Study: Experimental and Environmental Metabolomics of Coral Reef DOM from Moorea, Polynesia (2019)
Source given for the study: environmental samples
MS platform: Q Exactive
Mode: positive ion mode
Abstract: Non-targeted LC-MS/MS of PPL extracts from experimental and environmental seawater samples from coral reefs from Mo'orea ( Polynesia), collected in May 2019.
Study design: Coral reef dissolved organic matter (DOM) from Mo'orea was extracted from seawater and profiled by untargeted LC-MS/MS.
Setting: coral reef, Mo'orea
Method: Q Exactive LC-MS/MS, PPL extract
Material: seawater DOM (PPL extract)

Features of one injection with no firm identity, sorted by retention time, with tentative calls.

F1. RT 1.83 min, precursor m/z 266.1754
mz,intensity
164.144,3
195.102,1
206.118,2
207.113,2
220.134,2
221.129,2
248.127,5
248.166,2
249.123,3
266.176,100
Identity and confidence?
C15H24NO3+; most likely C15H23NO3 as [M+H]+. No structure assigned.
Fragment ions: 164.144 C11H18N+ | 195.102 C11H15O3+ (loss of C4H9N) | 206.118 C12H16NO2+ (loss of C3H8O) | 220.134 C13H18NO2+ (loss of C2H6O) | 248.166 C15H22NO2+ (loss of H2O) | 266.176 C15H24NO3+ (precursor)

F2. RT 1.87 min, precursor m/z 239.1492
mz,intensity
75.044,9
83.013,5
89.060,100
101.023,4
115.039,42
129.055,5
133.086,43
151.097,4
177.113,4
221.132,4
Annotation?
[M+H]+ of C10H22O6, probably pentaethylene glycol, OCCOCCOCCOCCOCCO. Likely class: Organooxygen compounds.
Possible structures for C10H22O6 [M+H]+ (probability): pentaethylene glycol, OCCOCCOCCOCCOCCO, p=85% | something else, p=15%
Fragment ions: 75.044 C3H7O2+ | 83.013 C4H3O2+ | 89.060 C4H9O2+ | 101.023 C4H5O3+ | 115.039 C5H7O3+ | 129.055 C6H9O3+ | 133.086 C6H13O3+ | 151.097 C6H15O4+ (loss of C4H8O2)

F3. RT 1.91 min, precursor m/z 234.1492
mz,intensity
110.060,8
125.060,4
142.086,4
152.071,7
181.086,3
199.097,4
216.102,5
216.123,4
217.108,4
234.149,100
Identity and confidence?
Composition C14H20NO2+; not identified further. This scan alone may not settle the call.
Fragment ions: 110.060 C6H8NO+ | 125.060 C7H9O2+ | 142.086 C7H12NO2+ (loss of C7H8) | 152.071 C8H10NO2+ (loss of C6H10) | 234.149 C14H20NO2+ (precursor)

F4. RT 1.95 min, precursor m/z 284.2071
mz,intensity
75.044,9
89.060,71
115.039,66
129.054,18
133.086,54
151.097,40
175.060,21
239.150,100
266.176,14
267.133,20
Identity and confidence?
C12H30NO6+; most likely C12H26O6 as [M+NH4]+. No structure assigned. Likely class: Organooxygen compounds. This scan alone may not settle the call.
Possible structures for C12H26O6 [M+NH4]+ (probability): 3,6,9,12,15-Pentaoxaheptadecan-1-ol, CCOCCOCCOCCOCCOCCO, p=49% | something else, p=51%
Fragment ions: 75.044 C3H7O2+ | 89.060 C4H9O2+ | 115.039 C5H7O3+ | 129.054 C6H9O3+ | 133.086 C6H13O3+ | 151.097 C6H15O4+ | 239.150 C10H23O6+ (loss of C2H7N)

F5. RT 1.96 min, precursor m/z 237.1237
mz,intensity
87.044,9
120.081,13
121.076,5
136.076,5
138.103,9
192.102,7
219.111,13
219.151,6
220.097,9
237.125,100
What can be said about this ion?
Composition C12H17N2O3+; not identified further.
Fragment ions: 87.044 C4H7O2+ | 120.081 C8H10N+ | 121.076 C7H9N2+ | 136.076 C8H10NO+ | 192.102 C11H14NO2+ (loss of CH3NO) | 220.097 C12H14NO3+ (loss of NH3) | 237.125 C12H17N2O3+ (precursor)

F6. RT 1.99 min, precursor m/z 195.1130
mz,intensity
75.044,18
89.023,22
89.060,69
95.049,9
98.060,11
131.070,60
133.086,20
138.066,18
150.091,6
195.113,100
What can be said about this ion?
C10H15N2O2+; most likely C10H14N2O2 as [M+H]+. No structure assigned.

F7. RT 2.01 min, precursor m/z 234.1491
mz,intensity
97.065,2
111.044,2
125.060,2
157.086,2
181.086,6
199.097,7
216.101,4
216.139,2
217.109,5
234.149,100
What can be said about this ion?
Composition C14H20NO2+; not identified further. This scan alone may not settle the call.

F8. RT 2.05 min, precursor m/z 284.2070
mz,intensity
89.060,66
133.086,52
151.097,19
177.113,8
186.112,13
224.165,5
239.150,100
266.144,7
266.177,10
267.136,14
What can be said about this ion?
C12H30NO6+; most likely C12H26O6 as [M+NH4]+. No structure assigned.
Possible structures for C12H26O6 [M+NH4]+ (probability): 3,6,9,12,15-Pentaoxaheptadecan-1-ol, CCOCCOCCOCCOCCOCCO, p=41% | something else, p=59%
Fragment ions: 89.060 C4H9O2+ | 133.086 C6H13O3+ | 151.097 C6H15O4+ | 186.112 C9H16NO3+ (loss of C3H14O3) | 239.150 C10H23O6+ (loss of C2H7N)

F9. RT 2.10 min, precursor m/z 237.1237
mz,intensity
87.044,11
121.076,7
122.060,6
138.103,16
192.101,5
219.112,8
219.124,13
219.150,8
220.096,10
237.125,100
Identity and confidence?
Best ion formula, uncertain: C12H17N2O3+.
Fragment ions: 87.044 C4H7O2+ | 121.076 C7H9N2+ | 122.060 C7H8NO+ | 192.101 C11H14NO2+ (loss of CH3NO) | 220.096 C12H14NO3+ (loss of NH3) | 237.125 C12H17N2O3+ (precursor)

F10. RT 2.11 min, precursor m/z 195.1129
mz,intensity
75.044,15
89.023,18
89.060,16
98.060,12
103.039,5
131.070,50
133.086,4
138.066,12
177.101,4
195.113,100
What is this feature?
C10H15N2O2+; most likely C10H14N2O2 as [M+H]+. No structure assigned.

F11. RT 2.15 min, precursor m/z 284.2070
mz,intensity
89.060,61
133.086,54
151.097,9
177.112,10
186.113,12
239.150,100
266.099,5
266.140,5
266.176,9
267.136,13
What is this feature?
C12H30NO6+; most likely C12H26O6 as [M+NH4]+. No structure assigned.
Possible structures for C12H26O6 [M+NH4]+ (probability): 3,6,9,12,15-Pentaoxaheptadecan-1-ol, CCOCCOCCOCCOCCOCCO, p=41% | something else, p=59%
Fragment ions: 89.060 C4H9O2+ | 133.086 C6H13O3+ | 151.097 C6H15O4+ | 186.113 C9H16NO3+ (loss of C3H14O3) | 239.150 C10H23O6+ (loss of C2H7N)

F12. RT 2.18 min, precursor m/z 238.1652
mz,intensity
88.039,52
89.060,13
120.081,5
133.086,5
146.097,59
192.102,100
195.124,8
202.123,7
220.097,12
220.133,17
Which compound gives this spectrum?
C10H24NO5+; most likely C10H23NO5 as [M+H]+. No structure assigned.

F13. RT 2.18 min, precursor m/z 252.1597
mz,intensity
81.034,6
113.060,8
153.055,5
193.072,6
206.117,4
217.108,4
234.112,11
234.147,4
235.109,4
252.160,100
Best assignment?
Composition C14H22NO3+; not identified further.

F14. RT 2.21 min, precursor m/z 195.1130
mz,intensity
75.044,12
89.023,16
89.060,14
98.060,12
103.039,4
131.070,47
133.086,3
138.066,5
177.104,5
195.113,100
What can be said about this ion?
C10H15N2O2+; most likely C10H14N2O2 as [M+H]+. No structure assigned.

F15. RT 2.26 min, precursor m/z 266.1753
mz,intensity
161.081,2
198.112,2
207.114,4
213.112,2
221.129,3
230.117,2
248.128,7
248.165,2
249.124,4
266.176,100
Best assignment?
C15H24NO3+; most likely C15H23NO3 as [M+H]+. No structure assigned.

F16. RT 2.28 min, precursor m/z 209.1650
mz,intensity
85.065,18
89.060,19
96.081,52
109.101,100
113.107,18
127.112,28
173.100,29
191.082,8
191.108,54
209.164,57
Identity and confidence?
Best ion formula, uncertain: C12H21N2O+. This scan alone may not settle the call.
Fragment ions: 85.065 C5H9O+ | 96.081 C6H10N+ | 109.101 C8H13+ | 113.107 C6H13N2+ (loss of C6H8O) | 127.112 C8H15O+ (loss of C4H6N2) | 209.164 C12H21N2O+ (precursor)

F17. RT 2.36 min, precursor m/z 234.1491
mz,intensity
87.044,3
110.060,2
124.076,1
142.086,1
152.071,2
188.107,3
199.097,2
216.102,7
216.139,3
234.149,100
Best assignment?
Composition C14H20NO2+; not identified further.
Fragment ions: 87.044 C4H7O2+ | 110.060 C6H8NO+ | 124.076 C7H10NO+ | 142.086 C7H12NO2+ (loss of C7H8) | 152.071 C8H10NO2+ (loss of C6H10) | 188.107 C12H14NO+ (loss of C2H6O) | 216.139 C14H18NO+ (loss of H2O) | 234.149 C14H20NO2+ (precursor)

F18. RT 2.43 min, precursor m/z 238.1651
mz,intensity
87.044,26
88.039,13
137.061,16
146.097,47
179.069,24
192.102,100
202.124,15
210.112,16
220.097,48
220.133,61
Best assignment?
Best ion formula, uncertain: C10H24NO5+. This scan alone may not settle the call.

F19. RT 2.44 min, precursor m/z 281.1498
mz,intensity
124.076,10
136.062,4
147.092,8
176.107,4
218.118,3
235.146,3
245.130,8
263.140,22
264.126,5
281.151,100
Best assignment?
Composition C14H21N2O4+; not identified further. This scan alone may not settle the call.
Fragment ions: 124.076 C7H10NO+ | 136.062 C7H8N2O+• | 147.092 C9H11N2+ | 176.107 C11H14NO+ | 218.118 C13H16NO2+ (loss of CH5NO2) | 263.140 C14H19N2O3+ (loss of H2O) | 281.151 C14H21N2O4+ (precursor)

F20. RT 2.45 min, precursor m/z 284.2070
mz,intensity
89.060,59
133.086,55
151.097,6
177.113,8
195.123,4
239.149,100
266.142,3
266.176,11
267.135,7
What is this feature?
Tentatively 3,6,9,12,15-Pentaoxaheptadecan-1-ol, CCOCCOCCOCCOCCOCCO (C12H26O6, [M+NH4]+). Likely class: Organooxygen compounds.
Possible structures for C12H26O6 [M+NH4]+ (probability): 3,6,9,12,15-Pentaoxaheptadecan-1-ol, CCOCCOCCOCCOCCOCCO, p=54% | something else, p=46%
Fragment ions: 89.060 C4H9O2+ | 133.086 C6H13O3+ | 151.097 C6H15O4+ | 239.149 C10H23O6+ (loss of C2H7N)

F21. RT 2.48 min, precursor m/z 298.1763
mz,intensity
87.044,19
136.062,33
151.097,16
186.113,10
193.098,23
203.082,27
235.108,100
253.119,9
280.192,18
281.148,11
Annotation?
Best ion formula, uncertain: C14H24N3O4+.
Fragment ions: 87.044 C4H7O2+ | 151.097 C6H15O4+ | 186.113 C9H16NO3+ | 193.098 C10H13N2O2+ | 203.082 C11H11N2O2+ (loss of C3H13NO2) | 235.108 C12H15N2O3+ (loss of C2H9NO) | 253.119 C12H17N2O4+ (loss of C2H7N)

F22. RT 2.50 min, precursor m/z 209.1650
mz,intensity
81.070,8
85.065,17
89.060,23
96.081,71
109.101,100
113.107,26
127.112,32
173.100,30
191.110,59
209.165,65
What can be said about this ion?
Best ion formula, uncertain: C12H21N2O+. This scan alone may not settle the call.
Fragment ions: 81.070 C6H9+ | 85.065 C5H9O+ | 96.081 C6H10N+ | 109.101 C8H13+ | 113.107 C6H13N2+ (loss of C6H8O) | 127.112 C8H15O+ (loss of C4H6N2) | 209.165 C12H21N2O+ (precursor)

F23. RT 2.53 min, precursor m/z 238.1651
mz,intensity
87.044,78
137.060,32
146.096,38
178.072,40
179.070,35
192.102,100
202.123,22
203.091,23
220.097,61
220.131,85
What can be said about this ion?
Best ion formula, uncertain: C10H24NO5+. This scan alone may not settle the call.

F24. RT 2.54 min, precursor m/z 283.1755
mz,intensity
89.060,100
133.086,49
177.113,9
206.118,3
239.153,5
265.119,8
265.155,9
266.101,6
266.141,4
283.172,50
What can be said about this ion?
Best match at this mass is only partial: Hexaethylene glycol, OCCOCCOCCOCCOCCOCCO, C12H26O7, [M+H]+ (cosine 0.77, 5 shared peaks). Tentative formulas, best first: C12H27O7+ (score 0.40, explains 41%). Fragments with one fitting formula: 133.086 C6H13O3+, 89.060 C4H9O2+. Commonly read as 133.086 (polyethylene glycol unit), 89.060 (polyethylene glycol unit), though other structures fit.

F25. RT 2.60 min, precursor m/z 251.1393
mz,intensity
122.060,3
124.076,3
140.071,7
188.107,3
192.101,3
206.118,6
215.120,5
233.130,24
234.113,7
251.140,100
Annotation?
Composition C13H19N2O3+; not identified further.
Fragment ions: 122.060 C7H8NO+ | 124.076 C7H10NO+ | 140.071 C7H10NO2+ | 188.107 C12H14NO+ (loss of CH5NO2) | 192.101 C11H14NO2+ (loss of C2H5NO) | 206.118 C12H16NO2+ (loss of CH3NO) | 234.113 C13H16NO3+ (loss of NH3) | 251.140 C13H19N2O3+ (precursor)

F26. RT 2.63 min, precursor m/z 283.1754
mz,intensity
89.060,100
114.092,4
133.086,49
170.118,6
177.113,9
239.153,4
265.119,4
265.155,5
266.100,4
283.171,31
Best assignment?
[M+H]+ of C12H26O7, probably Hexaethylene glycol, OCCOCCOCCOCCOCCOCCO. Likely class: Organooxygen compounds.
Possible structures for C12H26O7 [M+H]+ (probability): Hexaethylene glycol, OCCOCCOCCOCCOCCOCCO, p=83% | something else, p=17%
Fragment ions: 89.060 C4H9O2+ | 133.086 C6H13O3+ | 177.113 C8H17O4+

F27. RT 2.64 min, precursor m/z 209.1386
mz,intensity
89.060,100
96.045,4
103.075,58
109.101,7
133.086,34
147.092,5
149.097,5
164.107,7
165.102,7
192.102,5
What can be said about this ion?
[M+H]+ of C9H20O5, probably COCCOCCOCCOCCO. Likely class: Organooxygen compounds.
Possible structures for C9H20O5 [M+H]+ (probability): COCCOCCOCCOCCO, p=79% | something else, p=21%
Fragment ions: 89.060 C4H9O2+ | 103.075 C5H11O2+ | 109.101 C8H13+ | 133.086 C6H13O3+ (loss of C3H8O2)

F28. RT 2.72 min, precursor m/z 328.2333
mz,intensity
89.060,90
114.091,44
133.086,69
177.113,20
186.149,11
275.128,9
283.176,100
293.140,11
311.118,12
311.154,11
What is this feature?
Best ion formula, uncertain: C14H34NO7+.
Fragment ions: 89.060 C4H9O2+ | 133.086 C6H13O3+ | 177.113 C8H17O4+ | 283.176 C12H27O7+ (loss of C2H7N)

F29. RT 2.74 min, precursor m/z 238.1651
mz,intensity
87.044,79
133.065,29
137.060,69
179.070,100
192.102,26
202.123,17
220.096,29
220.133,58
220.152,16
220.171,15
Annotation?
Composition C10H24NO5+; not identified further. This ion alone may not settle the call.

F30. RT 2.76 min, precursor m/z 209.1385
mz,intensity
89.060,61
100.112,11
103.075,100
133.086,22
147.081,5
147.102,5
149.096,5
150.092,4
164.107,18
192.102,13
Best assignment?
[M+H]+ of C9H20O5, probably COCCOCCOCCOCCO. Likely class: Organooxygen compounds.
Possible structures for C9H20O5 [M+H]+ (probability): COCCOCCOCCOCCO, p=79% | something else, p=21%
Fragment ions: 89.060 C4H9O2+ | 103.075 C5H11O2+ | 133.086 C6H13O3+ (loss of C3H8O2) | 147.102 C7H15O3+ (loss of C2H6O2)
